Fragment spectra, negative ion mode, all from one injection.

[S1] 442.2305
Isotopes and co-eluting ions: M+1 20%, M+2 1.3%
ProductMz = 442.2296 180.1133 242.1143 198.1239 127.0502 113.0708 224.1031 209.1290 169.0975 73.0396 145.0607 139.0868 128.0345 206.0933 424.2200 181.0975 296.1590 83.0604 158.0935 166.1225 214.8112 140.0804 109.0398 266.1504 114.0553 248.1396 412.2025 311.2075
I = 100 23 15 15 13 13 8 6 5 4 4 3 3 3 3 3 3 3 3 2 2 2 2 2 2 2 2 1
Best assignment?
Small ions: 128.0345 C5H6NO3-, 114.0553 C5H8NO2-, 113.0708 C5H9N2O-, 73.0396 C2H5N2O-. Ranked ion formulas (unconfirmed): C19H32N5O7- (97% of fragment height). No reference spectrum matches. RT = 166 s Energy setting: 40.

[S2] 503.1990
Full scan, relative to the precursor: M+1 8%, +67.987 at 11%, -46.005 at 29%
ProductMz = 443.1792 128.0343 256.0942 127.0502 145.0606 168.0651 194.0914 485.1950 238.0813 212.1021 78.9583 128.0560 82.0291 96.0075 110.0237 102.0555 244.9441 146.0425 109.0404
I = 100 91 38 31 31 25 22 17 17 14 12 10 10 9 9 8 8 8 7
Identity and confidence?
Small ions: 128.0343 C5H6NO3-, 110.0237 C5H4NO2-, 102.0555 C4H8NO2-, 82.0291 C4H4NO-. No confident formula. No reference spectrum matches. RT = 165 s Energy setting: 40.

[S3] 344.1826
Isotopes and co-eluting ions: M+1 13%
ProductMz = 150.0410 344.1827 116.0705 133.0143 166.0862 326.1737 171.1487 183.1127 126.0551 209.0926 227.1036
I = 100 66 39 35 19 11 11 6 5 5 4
assignment = - [C15H26N3O6- (precursor)] [C5H10NO2-] [C4H5O5-] [C9H12NO2- (C6H14N2O4 lost)] - [C9H19N2O- (C6H7NO5 lost)] [C9H15N2O2- (C6H11NO4 lost)] [C6H8NO2-] [C10H13N2O3- (C5H13NO3 lost)] [C10H15N2O4- (C5H11NO2 lost)]
What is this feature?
Tentatively Glu-Val-Val, CC(C)C(NC(=O)C(NC(=O)C(N)CCC(=O)O)C(C)C)C(=O)O or a related isomer (C15H27N3O6, [M-H]-). RT = 166 s Energy setting: 40.
Structure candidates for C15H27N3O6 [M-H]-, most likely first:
  Glu-Val-Val, CC(C)C(NC(=O)C(NC(=O)C(N)CCC(=O)O)C(C)C)C(=O)O 32%
  none of these 68%

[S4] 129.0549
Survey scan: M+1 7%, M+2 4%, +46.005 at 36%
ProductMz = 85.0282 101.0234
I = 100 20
assignment = [C4H5O2- (C2H4O lost)] [C4H5O3- (C2H4 lost)]
Annotation?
Composition C6H9O3-; not identified further. This scan alone may not settle the call. RT = 167 s Energy setting: 40.

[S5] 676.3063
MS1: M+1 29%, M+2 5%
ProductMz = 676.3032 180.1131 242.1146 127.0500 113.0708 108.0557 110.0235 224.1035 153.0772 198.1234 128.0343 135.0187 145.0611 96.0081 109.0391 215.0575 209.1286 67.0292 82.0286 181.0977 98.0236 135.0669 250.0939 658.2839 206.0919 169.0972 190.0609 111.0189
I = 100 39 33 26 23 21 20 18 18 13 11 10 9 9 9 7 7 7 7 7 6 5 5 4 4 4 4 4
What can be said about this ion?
Small ions: 128.0343 C5H6NO3-, 113.0708 C5H9N2O-, 110.0235 C5H4NO2-, 98.0236 C4H4NO2-, 96.0081 C4H2NO2-, 67.0292 C3H3N2-. No confident formula. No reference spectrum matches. RT = 165 s Energy setting: 40.

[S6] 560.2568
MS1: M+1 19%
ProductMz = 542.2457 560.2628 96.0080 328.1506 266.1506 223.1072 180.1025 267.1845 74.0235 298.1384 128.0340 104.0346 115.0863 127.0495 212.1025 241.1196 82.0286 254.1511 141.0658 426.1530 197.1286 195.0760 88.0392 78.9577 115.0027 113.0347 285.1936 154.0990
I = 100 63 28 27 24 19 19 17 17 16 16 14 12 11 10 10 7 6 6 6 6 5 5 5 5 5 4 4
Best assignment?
Precursor loses H2O to 542.2457. Small ions: 128.0340 C5H6NO3-, 115.0863 C5H11N2O-, 104.0346 C3H6NO3-, 96.0080 C4H2NO2-, 88.0392 C3H6NO2-, 74.0235 C2H4NO2-. Ranked ion formulas (unconfirmed): C23H38N5O11- (100% of fragment height). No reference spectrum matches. RT = 167 s Energy setting: 40.

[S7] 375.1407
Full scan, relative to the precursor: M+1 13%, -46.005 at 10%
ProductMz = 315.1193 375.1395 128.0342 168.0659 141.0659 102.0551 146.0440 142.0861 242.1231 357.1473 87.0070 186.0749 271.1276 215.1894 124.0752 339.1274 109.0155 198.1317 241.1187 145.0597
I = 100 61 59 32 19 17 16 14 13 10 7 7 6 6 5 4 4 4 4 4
assignment = [C13H19N2O7- (C2H4O2 lost)] [C15H23N2O9- (precursor)] [C5H6NO3-] [C8H10NO3-] [C6H9N2O2-] [C4H8NO2-] [C5H8NO4-] [C7H12NO2-] - - [C3H3O3-] [C8H12NO4- (C7H11NO5 lost)] [C12H19N2O5- (C3H4O4 lost)] - [C7H10NO-] - - - [C11H17N2O4- (C4H6O5 lost)] [C5H9N2O3-]
What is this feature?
Best ion formula, uncertain: C15H23N2O9-. This ion alone may not settle the call. RT = 165 s Energy setting: 40.

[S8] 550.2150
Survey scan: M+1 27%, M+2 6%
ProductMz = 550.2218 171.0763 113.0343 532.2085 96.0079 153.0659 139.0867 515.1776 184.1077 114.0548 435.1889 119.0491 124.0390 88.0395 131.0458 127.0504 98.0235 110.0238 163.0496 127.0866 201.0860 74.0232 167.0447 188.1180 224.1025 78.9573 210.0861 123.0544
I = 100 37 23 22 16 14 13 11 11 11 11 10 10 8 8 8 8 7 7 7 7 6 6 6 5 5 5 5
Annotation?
Small ions: 114.0548 C5H8NO2-, 110.0238 C5H4NO2-, 88.0395 C3H6NO2-, 74.0232 C2H4NO2-. No confident formula. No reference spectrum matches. RT = 165 s Energy setting: 40.

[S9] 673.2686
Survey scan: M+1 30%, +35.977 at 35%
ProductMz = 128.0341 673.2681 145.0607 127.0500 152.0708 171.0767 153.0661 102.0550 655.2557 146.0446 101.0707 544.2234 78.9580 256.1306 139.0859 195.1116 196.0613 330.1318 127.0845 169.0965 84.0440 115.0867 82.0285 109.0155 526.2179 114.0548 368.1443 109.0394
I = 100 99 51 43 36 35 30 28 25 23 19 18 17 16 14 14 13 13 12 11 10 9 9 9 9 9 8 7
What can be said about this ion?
Precursor loses H2O to 655.2557, C5H7NO3 to 544.2234. Small ions: 128.0341 C5H6NO3-, 115.0867 C5H11N2O-, 114.0548 C5H8NO2-, 102.0550 C4H8NO2-, 101.0707 C4H9N2O-. No confident formula. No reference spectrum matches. RT = 165 s Energy setting: 40.

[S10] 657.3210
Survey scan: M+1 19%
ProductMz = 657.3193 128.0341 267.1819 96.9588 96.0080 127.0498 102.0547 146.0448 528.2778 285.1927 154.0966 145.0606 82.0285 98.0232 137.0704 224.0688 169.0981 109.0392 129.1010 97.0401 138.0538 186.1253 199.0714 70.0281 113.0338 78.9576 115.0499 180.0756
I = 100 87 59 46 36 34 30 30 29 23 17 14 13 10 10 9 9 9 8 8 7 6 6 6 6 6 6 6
assignment = [C32H45N6O9- (precursor)] [C5H6NO3-] - - [C4H2NO2-] [C5H7N2O2-] [C4H8NO2-] - [C27H38N5O6- (C5H7NO3 lost)] - [C7H12N3O-] [C5H9N2O3-] [C4H4NO-] [C4H4NO2-] [C7H9N2O-] [C14H10NO2-] [C8H13N2O2-] [C5H5N2O-] - [C4H5N2O-] [C7H8NO2-] - - - [C4H5N2O2-] - [C4H7N2O2-] [C8H10N3O2-]
What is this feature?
Best ion formula, uncertain: C32H45N6O9-. The call may need more than this one scan. RT = 166 s Energy setting: 40.

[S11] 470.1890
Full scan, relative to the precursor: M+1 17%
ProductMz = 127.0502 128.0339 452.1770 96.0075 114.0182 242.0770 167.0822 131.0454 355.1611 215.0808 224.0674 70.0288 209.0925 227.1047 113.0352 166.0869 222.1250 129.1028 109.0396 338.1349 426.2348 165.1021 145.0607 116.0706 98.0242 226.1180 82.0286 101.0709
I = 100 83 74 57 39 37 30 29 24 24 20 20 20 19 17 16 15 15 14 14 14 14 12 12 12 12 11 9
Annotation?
Precursor loses H2O to 452.1770. Small ions: 128.0339 C5H6NO3-, 116.0706 C5H10NO2-, 114.0182 C4H4NO3-, 101.0709 C4H9N2O-, 98.0242 C4H4NO2-, 70.0288 C3H4NO-. Ranked ion formulas (unconfirmed): C19H28N5O9- (100% of fragment height); C24H28N3O7- (100% of fragment height). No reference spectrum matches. RT = 166 s Energy setting: 40.

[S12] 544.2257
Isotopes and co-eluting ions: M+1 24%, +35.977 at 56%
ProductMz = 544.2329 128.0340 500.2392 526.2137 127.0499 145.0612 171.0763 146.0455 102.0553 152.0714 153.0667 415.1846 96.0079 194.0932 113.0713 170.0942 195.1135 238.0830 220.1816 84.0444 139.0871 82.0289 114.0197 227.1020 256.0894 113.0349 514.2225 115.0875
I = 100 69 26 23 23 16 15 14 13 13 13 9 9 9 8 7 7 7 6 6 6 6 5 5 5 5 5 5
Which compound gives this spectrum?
Precursor loses H2O to 526.2137. Small ions: 152.0714 C8H10NO2-, 128.0340 C5H6NO3-, 115.0875 C5H11N2O-, 114.0197 C4H4NO3-, 113.0713 C5H9N2O-, 102.0553 C4H8NO2-, 84.0444 C4H6NO-, 82.0289 C4H4NO-. No confident formula. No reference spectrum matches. RT = 166 s Energy setting: 40.

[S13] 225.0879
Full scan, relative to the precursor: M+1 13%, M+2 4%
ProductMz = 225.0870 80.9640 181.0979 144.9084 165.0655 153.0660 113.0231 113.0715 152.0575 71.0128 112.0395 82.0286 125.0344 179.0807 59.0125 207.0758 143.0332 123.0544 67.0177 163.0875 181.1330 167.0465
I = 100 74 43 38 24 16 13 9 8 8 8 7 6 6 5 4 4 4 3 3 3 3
assignment = [C10H13N2O4- (precursor)] - [C9H13N2O2- (CO2 lost)] - [C8H9N2O2- (C2H4O2 lost)] [C7H9N2O2- (C3H4O2 lost)] [C5H5O3- (C5H8N2O lost)] [C5H9N2O- (C5H4O3 lost)] - [C3H3O2- (C7H10N2O2 lost)] [C5H6NO2- (C5H7NO2 lost)] [C4H4NO- (C6H9NO3 lost)] [C5H5N2O2- (C5H8O2 lost)] [C9H11N2O2- (CH2O2 lost)] [C2H3O2- (C8H10N2O2 lost)] [C10H11N2O3- (H2O lost)] [C6H7O4- (C4H6N2 lost)] [C6H7N2O- (C4H6O3 lost)] [C4H3O- (C6H10N2O3 lost)] [C9H11N2O- (CH2O3 lost)] - -
Best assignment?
Composition C10H13N2O4-; not identified further. Likely class: Carboxylic acids and derivatives. RT = 167 s Energy setting: 40.

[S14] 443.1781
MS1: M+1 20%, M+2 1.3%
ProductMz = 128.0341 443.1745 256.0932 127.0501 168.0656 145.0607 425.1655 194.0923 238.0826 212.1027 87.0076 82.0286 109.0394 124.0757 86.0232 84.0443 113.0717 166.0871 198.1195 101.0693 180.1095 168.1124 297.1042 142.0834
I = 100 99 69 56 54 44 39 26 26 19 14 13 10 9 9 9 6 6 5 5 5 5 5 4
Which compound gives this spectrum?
Probably not a sample metabolite as such: magnesium adduct ion, MgC16H34NO9Cl-. RT = 166 s Energy setting: 40.

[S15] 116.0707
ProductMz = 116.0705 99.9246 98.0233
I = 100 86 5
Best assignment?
Composition C5H10NO2-; not identified further. May be an in-source fragment. The spectrum may be mixed. RT = 166 s Energy setting: 40.

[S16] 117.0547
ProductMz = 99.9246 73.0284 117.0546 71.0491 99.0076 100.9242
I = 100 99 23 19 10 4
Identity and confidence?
Small ions: 73.0284 C3H5O2-. No confident formula. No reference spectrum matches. The spectrum may be mixed. RT = 166 s Energy setting: 40.

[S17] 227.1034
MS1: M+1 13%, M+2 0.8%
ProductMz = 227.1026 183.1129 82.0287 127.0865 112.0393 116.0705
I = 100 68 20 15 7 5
assignment = [C10H15N2O4- (precursor)] [C9H15N2O2- (CO2 lost)] [C4H4NO- (C6H11NO3 lost)] [C6H11N2O- (C4H4O3 lost)] [C5H6NO2- (C5H9NO2 lost)] [C5H10NO2- (C5H5NO2 lost)]
Which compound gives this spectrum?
[M-H]- of C10H16N2O4; probably Pyroglutamylvaline, CC(C)C(NC(=O)C1CCC(=O)N1)C(=O)O or a near isomer. Likely class: Carboxylic acids and derivatives. RT = 166 s Energy setting: 40.
Structure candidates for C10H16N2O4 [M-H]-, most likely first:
  Pyroglutamylvaline, CC(C)C(NC(=O)C1CCC(=O)N1)C(=O)O 85%
  2-[(5-oxopyrrolidine-2-carbonyl)amino]pentanoic acid, CCCC(NC(=O)C1CCC(=O)N1)C(=O)O 4%
  none of these 11%

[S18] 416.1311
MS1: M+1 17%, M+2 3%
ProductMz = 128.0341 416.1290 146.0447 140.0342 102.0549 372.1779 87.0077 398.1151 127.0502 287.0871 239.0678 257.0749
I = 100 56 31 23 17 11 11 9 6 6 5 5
assignment = [C5H6NO3-] [C16H22N3O10- (precursor)] [C5H8NO4-] [C6H6NO3-] [C4H8NO2-] - [C3H3O3-] [C16H20N3O9- (H2O lost)] [C5H7N2O2-] [C11H15N2O7- (C5H7NO3 lost)] - [C10H13N2O6- (C6H9NO4 lost)]
Annotation?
C16H22N3O10-; most likely C16H23N3O10 as [M-H]-. No structure assigned. RT = 166 s Energy setting: 40.

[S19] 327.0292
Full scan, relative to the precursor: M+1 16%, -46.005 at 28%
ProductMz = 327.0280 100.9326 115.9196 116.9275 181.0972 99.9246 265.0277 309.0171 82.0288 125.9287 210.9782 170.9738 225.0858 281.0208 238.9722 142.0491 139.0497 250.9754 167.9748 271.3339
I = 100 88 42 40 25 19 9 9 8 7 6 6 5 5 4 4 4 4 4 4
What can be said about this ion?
Likely inorganic or metal-containing ion. RT = 167 s Energy setting: 40.
